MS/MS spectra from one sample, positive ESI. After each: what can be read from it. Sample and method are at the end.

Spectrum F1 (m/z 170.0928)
1) (56.0501 103) (C3H6N+)
2) (59.0609 529) (C2H7N2+)
3) (60.0562 113)
4) (70.0656 195) (C4H8N+)
5) (72.0448 104) (C3H6NO+ loss of C4H6N2O)
6) (72.0812 206) (C4H10N+ loss of C3H2N2O2)
7) (83.0606 204) (C4H7N2+ loss of C3H5NO2)
8) (84.0810 178) (C5H10N+ loss of C2H2N2O2)
9) (85.0763 319) (C4H9N2+ loss of C3H3NO2)
10) (89.0711 158) (C3H9N2O+ loss of C4H3NO)
11) (97.0762 124) (C5H9N2+ loss of C2H3NO2)
12) (98.0715 200) (C4H8N3+ loss of C3H4O2)
13) (109.0764 132) (C6H9N2+ loss of CH3NO2)
14) (110.0715 176) (C5H8N3+ loss of C2H4O2)
15) (111.0555 84) (C5H7N2O+ loss of C2H5NO)
16) (111.0920 1000) (C6H11N2+ loss of CHNO2)
17) (112.0760 108) (C6H10NO+ loss of CH2N2O)
18) (112.0874 86) (C5H10N3+ loss of C2H2O2)
19) (112.0951 88)
20) (113.1076 730)
21) (124.0874 357) (C6H10N3+ loss of CH2O2)
22) (125.1079 99)
23) (126.1030 171) (C6H12N3+ loss of CO2)
24) (128.0823 102) (C5H10N3O+ loss of C2H2O)
25) (128.1185 101)
26) (152.1189 108)
27) (154.0979 119)
28) (154.1342 482)
-> Likely formula C7H11N3O2 ([M+H]+, ion C7H12N3O2+). Eluted at 6.7 min.
Possible structures (probability): 0.06 1-Methyl-L-histidine, Cn1cnc(CC(N)C(=O)O)c1 as [M+H]+ | 0.06 3-methylhistidine, C[n+]1c[nH]cc1CC(N)C(=O)O as [M+H]+ | 0.04 2-(1H-imidazol-5-ylmethylamino)propanoic acid, CC(NCc1cnc[nH]1)C(=O)O as [M+H]+ | 0.84 not listed

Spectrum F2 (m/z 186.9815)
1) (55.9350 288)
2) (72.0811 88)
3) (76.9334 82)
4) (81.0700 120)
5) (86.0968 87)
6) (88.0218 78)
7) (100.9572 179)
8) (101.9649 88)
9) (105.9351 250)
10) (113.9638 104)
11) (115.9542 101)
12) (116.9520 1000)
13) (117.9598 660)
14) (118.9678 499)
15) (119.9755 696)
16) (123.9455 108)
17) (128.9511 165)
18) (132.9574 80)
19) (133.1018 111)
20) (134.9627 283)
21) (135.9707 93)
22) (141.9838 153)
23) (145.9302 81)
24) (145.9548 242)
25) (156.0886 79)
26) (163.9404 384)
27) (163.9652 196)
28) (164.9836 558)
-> Likely inorganic or metal-containing ion. Eluted at 3.4 min.

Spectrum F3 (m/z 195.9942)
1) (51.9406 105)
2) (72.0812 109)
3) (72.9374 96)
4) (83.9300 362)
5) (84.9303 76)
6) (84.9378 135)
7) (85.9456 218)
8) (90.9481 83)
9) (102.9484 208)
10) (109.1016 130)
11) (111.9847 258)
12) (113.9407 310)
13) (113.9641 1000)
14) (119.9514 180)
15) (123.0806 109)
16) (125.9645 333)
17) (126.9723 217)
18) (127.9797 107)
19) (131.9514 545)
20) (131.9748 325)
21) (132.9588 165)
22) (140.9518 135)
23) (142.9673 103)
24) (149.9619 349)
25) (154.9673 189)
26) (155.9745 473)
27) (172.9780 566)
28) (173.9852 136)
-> Likely inorganic or metal-containing ion. Eluted at 4.0 min.

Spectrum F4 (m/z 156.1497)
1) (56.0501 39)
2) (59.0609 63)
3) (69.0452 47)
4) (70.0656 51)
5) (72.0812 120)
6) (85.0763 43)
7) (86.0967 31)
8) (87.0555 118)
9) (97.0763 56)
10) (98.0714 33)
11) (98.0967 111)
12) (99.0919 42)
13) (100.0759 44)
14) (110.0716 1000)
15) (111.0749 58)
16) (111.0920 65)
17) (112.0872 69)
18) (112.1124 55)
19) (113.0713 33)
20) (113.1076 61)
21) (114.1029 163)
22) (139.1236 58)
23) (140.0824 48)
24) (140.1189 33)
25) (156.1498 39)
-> Ion formula probably C8H18N3+. Some main peaks are unassigned, so the spectrum may be mixed. Eluted at 6.7 min.

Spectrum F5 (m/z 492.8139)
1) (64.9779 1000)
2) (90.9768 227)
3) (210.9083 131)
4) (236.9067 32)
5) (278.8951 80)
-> Likely inorganic or metal-containing ion. Eluted at 8.5 min.

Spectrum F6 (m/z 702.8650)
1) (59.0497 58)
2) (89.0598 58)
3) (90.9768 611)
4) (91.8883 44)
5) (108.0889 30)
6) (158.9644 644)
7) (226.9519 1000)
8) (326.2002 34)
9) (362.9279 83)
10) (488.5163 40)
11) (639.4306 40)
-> Fragments with one fitting formula: 89.0598 C4H9O2+, 59.0497 C3H7O+. Eluted at 7.3 min.

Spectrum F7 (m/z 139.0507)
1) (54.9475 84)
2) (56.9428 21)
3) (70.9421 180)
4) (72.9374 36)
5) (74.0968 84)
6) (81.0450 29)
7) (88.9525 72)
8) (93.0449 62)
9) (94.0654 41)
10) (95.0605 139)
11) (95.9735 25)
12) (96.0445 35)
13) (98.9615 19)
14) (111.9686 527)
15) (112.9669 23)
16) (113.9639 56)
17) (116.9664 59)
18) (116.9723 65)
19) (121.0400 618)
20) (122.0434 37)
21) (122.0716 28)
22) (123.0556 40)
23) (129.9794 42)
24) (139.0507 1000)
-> Likely formula C6H6N2O2 ([M+H]+, ion C6H7N2O2+). Eluted at 0.3 min.

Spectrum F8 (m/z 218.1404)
1) (80.9483 75)
2) (82.9452 592)
3) (90.9769 210)
4) (95.0605 88) (C5H7N2+)
5) (109.0761 78) (C6H9N2+)
6) (110.0714 119) (C5H8N3+)
7) (111.0919 287) (C6H11N2+)
8) (118.0865 78)
9) (124.0873 74) (C6H10N3+ loss of C5H6N2)
10) (134.0718 92) (C7H8N3+ loss of C4H8N2)
11) (136.0875 146) (C7H10N3+ loss of C4H6N2)
12) (137.0826 163) (C6H9N4+ loss of C5H7N)
13) (151.0984 84) (C7H11N4+ loss of C4H5N)
14) (160.0870 173) (C9H10N3+ loss of C2H6N2)
15) (161.0823 81) (C8H9N4+ loss of C3H7N)
16) (174.0776 102) (C8H8N5+ loss of C3H8)
17) (175.0982 186) (C9H11N4+ loss of C2H5N)
18) (177.1141 421)
19) (178.0042 94)
20) (178.1093 102) (C8H12N5+ loss of C3H4)
21) (178.1216 95) (C9H14N4+•)
22) (179.0076 107)
23) (179.0612 146)
24) (179.0932 180)
25) (195.0023 551)
26) (195.0215 91)
27) (202.1093 156) (C10H12N5+ loss of CH4)
28) (218.1401 1000) (C11H16N5+ precursor)
-> Ion formula probably C11H16N5+. The call may need more than this one scan. Eluted at 8.3 min.

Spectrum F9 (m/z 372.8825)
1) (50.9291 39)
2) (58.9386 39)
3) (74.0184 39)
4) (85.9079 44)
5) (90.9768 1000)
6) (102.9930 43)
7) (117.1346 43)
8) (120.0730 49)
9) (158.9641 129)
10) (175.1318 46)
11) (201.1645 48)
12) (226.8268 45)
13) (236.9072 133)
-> Likely inorganic or metal-containing ion. Eluted at 5.1 min.

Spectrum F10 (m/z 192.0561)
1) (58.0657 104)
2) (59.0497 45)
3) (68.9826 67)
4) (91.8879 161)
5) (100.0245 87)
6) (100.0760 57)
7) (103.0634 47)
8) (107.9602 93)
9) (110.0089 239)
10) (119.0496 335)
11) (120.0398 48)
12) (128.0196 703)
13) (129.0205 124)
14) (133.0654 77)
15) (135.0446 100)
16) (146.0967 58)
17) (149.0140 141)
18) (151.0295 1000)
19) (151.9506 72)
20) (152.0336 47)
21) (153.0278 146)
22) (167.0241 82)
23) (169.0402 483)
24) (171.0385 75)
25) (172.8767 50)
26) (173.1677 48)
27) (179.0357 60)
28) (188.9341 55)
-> Not annotated. Eluted at 5.5 min.

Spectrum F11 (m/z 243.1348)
1) (50.0755 42)
2) (70.0655 59) (C4H8N+)
3) (90.9769 75)
4) (99.8530 47)
5) (107.9671 61)
6) (120.0561 57) (C6H6N3+)
7) (122.0717 52) (C6H8N3+)
8) (137.1551 51)
9) (148.0875 53) (C8H10N3+ loss of C4H5N3)
10) (161.0824 808) (C8H9N4+ loss of C4H6N2)
11) (162.1029 75) (C9H12N3+ loss of C3H3N3)
12) (179.0934 70)
13) (202.1094 1000) (C10H12N5+ loss of C2H3N)
14) (203.1137 172)
15) (213.0988 54)
16) (220.1197 422)
17) (221.1240 46)
18) (226.1094 55) (C12H12N5+ loss of NH3)
19) (243.1352 134) (C12H15N6+ precursor)
-> Ion formula probably C12H15N6+. Another ion of the same compound would help confirm this. Eluted at 7.0 min.

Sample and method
Mass spectrometer: Q Exactive
Study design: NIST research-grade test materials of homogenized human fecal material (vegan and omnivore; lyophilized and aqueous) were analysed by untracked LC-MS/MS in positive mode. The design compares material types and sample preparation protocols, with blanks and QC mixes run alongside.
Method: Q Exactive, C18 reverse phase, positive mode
Run type: blank
Data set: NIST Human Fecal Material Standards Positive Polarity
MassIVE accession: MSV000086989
